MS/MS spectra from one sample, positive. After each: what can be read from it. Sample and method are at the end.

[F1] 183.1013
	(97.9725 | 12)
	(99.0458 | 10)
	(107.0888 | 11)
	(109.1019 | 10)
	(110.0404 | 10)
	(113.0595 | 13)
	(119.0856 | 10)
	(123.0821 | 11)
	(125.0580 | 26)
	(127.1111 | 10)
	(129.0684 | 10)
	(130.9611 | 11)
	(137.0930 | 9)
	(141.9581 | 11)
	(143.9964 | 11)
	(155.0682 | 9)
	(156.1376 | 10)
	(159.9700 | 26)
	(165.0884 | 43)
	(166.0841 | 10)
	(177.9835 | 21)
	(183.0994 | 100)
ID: Mass differences fit 3 H2O to 129.0684, CH2O2 + H2O to 119.0856, C2H2O3 to 109.1019. By mass alone: 119.0856 C9H11+, 109.1019 C8H13+. RT = 130 s

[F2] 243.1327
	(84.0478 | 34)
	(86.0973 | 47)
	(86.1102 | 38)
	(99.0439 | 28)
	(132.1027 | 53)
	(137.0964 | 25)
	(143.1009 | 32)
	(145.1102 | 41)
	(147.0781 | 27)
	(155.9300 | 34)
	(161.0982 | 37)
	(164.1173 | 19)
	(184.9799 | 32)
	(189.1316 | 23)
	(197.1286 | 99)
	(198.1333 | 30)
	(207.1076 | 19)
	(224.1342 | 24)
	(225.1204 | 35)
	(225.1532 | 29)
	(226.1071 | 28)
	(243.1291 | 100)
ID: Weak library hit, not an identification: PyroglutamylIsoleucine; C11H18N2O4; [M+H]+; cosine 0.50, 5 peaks. Tentative formulas, best first: C11H19N2O4+ (score 0.85, explains 45%). The first would be C11H18N2O4 as [M+H]+. Assuming C11H19N2O4+: peaks explained: 226.1071 C11H16NO4+, 197.1286 C10H17N2O2+, 137.0964 C9H13O+, 132.1027 C6H14NO2+, 99.0439 C5H7O2+, 86.0973 C5H12N+. Mass differences fit NH3 to 226.1071, H2O to 225.1204. RT = 141 s

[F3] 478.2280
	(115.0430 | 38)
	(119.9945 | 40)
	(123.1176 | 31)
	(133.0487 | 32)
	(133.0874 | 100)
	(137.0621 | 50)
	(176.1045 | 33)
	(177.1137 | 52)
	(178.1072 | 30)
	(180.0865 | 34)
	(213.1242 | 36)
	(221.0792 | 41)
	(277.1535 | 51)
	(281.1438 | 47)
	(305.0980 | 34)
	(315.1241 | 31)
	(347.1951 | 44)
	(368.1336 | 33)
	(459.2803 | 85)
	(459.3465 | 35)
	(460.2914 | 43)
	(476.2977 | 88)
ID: Best ion formula, uncertain: C21H36NO11+. This scan alone may not settle the call. RT = 162 s

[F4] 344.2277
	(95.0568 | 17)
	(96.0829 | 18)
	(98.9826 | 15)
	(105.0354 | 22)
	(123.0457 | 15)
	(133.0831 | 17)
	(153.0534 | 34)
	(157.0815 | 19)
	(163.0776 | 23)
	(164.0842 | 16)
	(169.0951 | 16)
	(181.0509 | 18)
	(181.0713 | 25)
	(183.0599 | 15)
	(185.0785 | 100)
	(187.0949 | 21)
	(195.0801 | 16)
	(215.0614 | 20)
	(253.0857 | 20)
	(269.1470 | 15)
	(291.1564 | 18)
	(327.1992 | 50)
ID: Ion formula C14H34NO8+; adduct and structure open. This scan alone may not settle the call. Some main peaks are unassigned, so the spectrum may be mixed. RT = 136 s

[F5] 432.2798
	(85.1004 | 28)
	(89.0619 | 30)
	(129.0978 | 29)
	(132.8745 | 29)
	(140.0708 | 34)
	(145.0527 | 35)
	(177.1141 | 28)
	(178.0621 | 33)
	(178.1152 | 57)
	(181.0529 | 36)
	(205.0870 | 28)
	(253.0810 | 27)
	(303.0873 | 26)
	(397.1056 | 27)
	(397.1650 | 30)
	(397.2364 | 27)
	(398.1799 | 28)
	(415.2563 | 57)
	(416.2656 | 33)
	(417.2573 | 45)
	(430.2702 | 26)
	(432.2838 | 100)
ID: Best ion formula, uncertain: C18H42NO10+. This scan alone may not settle the call. RT = 155 s

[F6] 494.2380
	(127.0371 | 12)
	(151.0394 | 12) "C8H7O3+"
	(199.0740 | 28) "C13H11O2+"
	(211.0740 | 41) "C14H11O2+"
	(219.0875 | 18) "C9H15O6+"
	(219.1209 | 11) "C10H19O5+"
	(223.0818 | 16) "C8H15O7+"
	(237.0925 | 15) "C16H13O2+"
	(241.0825 | 35)
	(265.0371 | 11)
	(267.1553 | 13)
	(279.1391 | 100)
	(280.1392 | 33) "C11H22NO7+"
	(281.1417 | 16)
	(297.1506 | 81)
	(298.1523 | 16)
	(315.1609 | 49)
	(316.1555 | 16) "C18H22NO4+ loss of C7H14O5"
	(317.2198 | 11)
	(415.1483 | 13)
	(420.2145 | 11)
	(459.2739 | 11)
ID: Best ion formula, uncertain: C25H36NO9+. RT = 168 s

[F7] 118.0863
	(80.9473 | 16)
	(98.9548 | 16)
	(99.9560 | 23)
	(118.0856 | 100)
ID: Best ion formula, uncertain: C5H12NO2+. RT = 130 s

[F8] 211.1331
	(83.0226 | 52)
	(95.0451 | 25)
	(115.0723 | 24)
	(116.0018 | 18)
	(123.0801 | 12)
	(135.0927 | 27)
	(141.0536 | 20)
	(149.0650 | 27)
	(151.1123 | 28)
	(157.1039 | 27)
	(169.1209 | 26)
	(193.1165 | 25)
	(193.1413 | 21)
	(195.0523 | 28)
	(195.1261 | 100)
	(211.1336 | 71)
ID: Best ion formula, uncertain: C12H19O3+. Some main peaks are unassigned, so the spectrum may be mixed. RT = 147 s

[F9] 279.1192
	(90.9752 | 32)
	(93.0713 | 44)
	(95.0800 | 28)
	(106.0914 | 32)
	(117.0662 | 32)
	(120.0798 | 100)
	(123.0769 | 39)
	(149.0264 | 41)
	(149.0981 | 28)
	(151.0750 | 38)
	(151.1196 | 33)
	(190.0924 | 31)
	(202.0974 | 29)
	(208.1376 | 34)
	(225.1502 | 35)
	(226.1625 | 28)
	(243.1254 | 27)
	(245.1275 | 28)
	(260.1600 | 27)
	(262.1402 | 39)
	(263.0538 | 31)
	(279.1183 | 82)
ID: Mass differences fit C6H10O5 to 117.0662. RT = 151 s

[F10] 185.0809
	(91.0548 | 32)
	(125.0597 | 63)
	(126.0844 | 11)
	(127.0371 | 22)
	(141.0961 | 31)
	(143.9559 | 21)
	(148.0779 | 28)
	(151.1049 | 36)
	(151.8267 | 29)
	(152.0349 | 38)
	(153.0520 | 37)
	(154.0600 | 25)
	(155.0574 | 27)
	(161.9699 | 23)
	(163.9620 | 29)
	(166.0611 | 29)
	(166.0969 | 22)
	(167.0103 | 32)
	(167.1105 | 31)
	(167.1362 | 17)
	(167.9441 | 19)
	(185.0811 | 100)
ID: Ion formula C9H13O4+; adduct and structure open. May be an in-source fragment. Some main peaks are unassigned, so the spectrum may be mixed. RT = 134 s

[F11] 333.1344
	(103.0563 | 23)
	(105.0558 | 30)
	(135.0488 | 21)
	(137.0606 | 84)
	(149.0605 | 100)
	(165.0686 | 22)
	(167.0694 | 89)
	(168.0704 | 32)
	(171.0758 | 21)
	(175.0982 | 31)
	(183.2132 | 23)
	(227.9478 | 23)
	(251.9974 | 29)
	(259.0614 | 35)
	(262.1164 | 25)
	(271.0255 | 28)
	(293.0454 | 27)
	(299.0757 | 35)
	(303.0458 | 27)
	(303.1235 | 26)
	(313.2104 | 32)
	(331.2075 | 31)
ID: Best ion formula, uncertain: C18H21O6+. RT = 133 s

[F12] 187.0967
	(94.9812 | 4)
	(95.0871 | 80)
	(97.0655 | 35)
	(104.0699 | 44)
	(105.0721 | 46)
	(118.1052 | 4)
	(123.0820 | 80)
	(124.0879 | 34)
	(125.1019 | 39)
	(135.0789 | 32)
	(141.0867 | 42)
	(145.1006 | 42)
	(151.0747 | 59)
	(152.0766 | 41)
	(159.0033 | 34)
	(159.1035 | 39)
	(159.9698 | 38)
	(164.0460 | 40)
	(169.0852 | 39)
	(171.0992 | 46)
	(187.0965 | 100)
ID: C9H15O4+; most likely C9H14O4 as [M+H]+. No structure assigned. Some main peaks are unassigned, so the spectrum may be mixed. RT = 151 s

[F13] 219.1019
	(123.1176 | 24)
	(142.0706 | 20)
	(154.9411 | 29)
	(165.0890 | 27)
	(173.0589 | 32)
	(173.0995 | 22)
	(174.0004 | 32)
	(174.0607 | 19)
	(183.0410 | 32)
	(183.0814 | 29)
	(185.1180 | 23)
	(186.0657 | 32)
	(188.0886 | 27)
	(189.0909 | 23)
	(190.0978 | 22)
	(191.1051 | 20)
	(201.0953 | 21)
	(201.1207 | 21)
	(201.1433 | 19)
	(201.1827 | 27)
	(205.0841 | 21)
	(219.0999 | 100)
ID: Best ion formula, uncertain: C13H15O3+. RT = 168 s

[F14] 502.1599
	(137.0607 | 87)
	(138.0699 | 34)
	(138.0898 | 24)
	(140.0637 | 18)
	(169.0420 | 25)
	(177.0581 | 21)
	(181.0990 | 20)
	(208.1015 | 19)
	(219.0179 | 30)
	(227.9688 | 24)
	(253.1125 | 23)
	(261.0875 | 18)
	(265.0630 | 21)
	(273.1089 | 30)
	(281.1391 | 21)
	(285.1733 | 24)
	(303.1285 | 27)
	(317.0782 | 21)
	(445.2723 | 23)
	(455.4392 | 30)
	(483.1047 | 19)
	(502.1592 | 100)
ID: Unassigned. RT = 135 s

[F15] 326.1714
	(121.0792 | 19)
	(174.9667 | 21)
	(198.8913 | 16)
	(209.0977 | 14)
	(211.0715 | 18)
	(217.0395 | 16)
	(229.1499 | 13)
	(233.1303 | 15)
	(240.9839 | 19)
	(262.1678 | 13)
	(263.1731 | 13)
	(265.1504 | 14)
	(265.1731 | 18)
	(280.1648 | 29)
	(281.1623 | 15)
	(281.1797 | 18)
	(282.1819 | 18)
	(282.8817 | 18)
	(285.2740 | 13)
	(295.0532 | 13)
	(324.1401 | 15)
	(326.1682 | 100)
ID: Best ion formula, uncertain: C15H24N3O5+. This scan alone may not settle the call. RT = 134 s

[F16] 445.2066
	(89.0796 | 11)
	(95.0529 | 13)
	(105.0742 | 14)
	(118.0837 | 10)
	(121.0661 | 9) "C8H9O+"
	(127.0439 | 13)
	(149.1054 | 11)
	(157.1014 | 10) "C12H13+"
	(159.0810 | 14) "C11H11O+"
	(161.0957 | 10) "C11H13O+"
	(169.0952 | 10)
	(187.1085 | 12)
	(193.0855 | 11) "C11H13O3+"
	(202.1342 | 14)
	(212.1109 | 10)
	(218.1304 | 9)
	(258.0354 | 9)
	(265.1438 | 100) "C15H21O4+ loss of C6H12O6"
	(281.0359 | 9)
	(281.1059 | 11)
	(283.1538 | 11) "C15H23O5+ loss of C6H10O5"
	(364.1283 | 11)
ID: [M+H]+ of C21H32O10; a weak lead is dihydrophaseic acid 4-O-glucoside, CC(C=CC1(O)C2(C)COC1(C)CC(OC1OC(CO)C(O)C(O)C1O)C2)=CC(=O)O or something close to it. RT = 158 s.
Possible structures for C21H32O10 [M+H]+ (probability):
  0.63 dihydrophaseic acid 4-O-glucoside, CC(C=CC1(O)C2(C)COC1(C)CC(OC1OC(CO)C(O)C(O)C1O)C2)=CC(=O)O
  0.37 not listed

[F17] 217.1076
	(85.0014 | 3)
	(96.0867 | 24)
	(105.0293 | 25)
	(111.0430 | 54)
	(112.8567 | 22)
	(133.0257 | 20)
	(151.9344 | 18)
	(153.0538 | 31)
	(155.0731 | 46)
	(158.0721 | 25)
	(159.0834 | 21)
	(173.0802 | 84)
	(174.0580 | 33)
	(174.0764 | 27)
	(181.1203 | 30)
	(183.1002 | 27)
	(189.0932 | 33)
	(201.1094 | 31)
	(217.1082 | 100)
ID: Ion formula C10H17O5+; adduct and structure open. This scan alone may not settle the call. Some main peaks are unassigned, so the spectrum may be mixed. RT = 170 s

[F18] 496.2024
	(87.0432 | 8) "C4H7O2+"
	(97.0264 | 10)
	(115.0374 | 8) "C5H7O3+"
	(132.8631 | 8)
	(133.0487 | 7) "C5H9O4+"
	(167.0668 | 8)
	(169.0408 | 8)
	(183.0626 | 8)
	(185.0802 | 100) "C9H13O4+"
	(186.0804 | 10)
	(220.0665 | 7)
	(234.0661 | 9)
	(247.1079 | 8)
	(281.0974 | 12)
	(299.1157 | 8)
	(317.1278 | 12)
	(318.1269 | 10)
	(347.0913 | 9)
	(347.1351 | 14) "C15H23O9+ loss of C5H11NO4"
	(347.1728 | 8)
	(457.0018 | 7)
	(494.6513 | 8)
ID: [M+NH4]+ of C20H30O13; a weak lead is Kelampayoside A, COc1cc(OC2OC(COC3OCC(O)(CO)C3O)C(O)C(O)C2O)cc(OC)c1OC or something close to it. RT = 131 s.
Possible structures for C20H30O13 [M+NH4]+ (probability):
  0.13 COc1cc(OC2OC(COC3OCC(O)C(O)C3O)C(O)C(O)C2O)cc(OC)c1OC
  0.03 Kelampayoside A, COc1cc(OC2OC(COC3OCC(O)(CO)C3O)C(O)C(O)C2O)cc(OC)c1OC
  0.84 not listed

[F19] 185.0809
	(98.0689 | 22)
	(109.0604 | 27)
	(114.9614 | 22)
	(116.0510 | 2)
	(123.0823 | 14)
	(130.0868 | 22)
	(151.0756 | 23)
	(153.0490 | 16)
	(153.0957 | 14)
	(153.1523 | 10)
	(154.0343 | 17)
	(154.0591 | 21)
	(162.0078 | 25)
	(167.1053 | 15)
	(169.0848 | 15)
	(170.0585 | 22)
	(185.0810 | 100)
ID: Ion formula C9H13O4+; adduct and structure open. This scan alone may not settle the call. Some main peaks are unassigned, so the spectrum may be mixed. RT = 133 s

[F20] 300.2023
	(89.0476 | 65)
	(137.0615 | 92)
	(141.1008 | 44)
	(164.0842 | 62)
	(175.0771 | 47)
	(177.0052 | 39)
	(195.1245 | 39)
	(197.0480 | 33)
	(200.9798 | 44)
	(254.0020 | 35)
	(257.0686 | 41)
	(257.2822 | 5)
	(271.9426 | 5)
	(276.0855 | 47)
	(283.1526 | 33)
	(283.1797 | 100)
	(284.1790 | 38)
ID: Ion formula C12H30NO7+; adduct and structure open. This scan alone may not settle the call. RT = 129 s

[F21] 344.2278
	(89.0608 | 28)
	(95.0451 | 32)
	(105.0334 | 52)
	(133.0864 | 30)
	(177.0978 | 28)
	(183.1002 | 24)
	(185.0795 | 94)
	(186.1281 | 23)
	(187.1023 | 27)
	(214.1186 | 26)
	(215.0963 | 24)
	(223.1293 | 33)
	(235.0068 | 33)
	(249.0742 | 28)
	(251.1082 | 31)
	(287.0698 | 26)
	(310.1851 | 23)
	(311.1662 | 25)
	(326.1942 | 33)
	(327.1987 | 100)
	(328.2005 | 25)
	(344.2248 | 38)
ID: Ion formula C14H34NO8+; adduct and structure open. This scan alone may not settle the call. RT = 140 s

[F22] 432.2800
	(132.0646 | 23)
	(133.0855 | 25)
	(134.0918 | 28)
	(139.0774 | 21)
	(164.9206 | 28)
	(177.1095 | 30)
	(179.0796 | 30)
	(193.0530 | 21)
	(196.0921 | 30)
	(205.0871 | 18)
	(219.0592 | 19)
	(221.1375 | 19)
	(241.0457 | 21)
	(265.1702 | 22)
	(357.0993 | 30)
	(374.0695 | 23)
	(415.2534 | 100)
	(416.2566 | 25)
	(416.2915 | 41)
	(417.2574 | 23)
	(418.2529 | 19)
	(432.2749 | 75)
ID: Mass differences fit NH3 to 415.2534. By mass alone: 132.0646 C5H10NO3+. RT = 158 s

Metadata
Sample origin: Homo sapiens
Mass spectrometer: maXis
Treatment: personal products resumed
Time: week 8
Method: C18 positive ESI, maXis Q-TOF
Clinical group: healthy
Material: skin swab, Foot
Title: BP-Microbiome Skin samples 12 volunteers
Accession: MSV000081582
